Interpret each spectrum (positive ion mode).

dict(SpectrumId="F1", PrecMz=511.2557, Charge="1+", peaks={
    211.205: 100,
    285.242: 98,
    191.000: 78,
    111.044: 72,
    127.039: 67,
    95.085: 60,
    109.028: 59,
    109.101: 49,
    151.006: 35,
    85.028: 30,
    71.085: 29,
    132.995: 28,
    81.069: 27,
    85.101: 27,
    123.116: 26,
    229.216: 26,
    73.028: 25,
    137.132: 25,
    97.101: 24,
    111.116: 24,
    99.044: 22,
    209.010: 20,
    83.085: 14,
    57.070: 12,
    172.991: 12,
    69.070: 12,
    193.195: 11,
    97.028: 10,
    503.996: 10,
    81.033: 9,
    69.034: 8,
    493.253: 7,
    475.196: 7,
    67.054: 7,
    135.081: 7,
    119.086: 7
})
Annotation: Peaks explained: 285.242 C17H33O3+, 211.205 C14H27O+, 191.000 C6H7O5S+, 111.044 C6H7O2+. Tentatively the lipid SQMG 14:0 (C23H44O11S, [M+H-H2O]+). Confidence 0.51. RT = 527 s

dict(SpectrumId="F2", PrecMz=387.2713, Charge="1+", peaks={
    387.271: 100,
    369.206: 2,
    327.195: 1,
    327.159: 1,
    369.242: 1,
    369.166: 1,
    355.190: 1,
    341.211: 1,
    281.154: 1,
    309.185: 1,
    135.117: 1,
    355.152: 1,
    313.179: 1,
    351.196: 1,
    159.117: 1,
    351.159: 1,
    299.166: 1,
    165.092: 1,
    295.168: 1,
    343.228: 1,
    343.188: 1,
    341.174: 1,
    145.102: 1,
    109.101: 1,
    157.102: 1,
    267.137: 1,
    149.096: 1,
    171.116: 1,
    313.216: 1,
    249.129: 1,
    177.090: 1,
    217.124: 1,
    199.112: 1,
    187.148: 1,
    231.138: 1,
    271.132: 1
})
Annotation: Ion formula probably C19H40NaO6+. Another ion of the same compound would help confirm this. RT = 526 s

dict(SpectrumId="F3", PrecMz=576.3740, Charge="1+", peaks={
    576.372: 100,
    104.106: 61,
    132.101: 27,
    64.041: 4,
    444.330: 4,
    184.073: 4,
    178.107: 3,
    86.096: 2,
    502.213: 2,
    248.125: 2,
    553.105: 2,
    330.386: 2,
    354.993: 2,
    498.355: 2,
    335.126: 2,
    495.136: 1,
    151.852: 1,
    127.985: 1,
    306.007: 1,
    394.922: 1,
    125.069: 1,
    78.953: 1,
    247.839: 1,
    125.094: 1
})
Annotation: Ion formula probably C29H54NO10+. Another ion of the same compound would help confirm this. Confidence 0.84. RT = 528 s

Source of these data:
Source given for the study: environmental samples
Mass spectrometer: LTQ Orbitrap Elite
Material: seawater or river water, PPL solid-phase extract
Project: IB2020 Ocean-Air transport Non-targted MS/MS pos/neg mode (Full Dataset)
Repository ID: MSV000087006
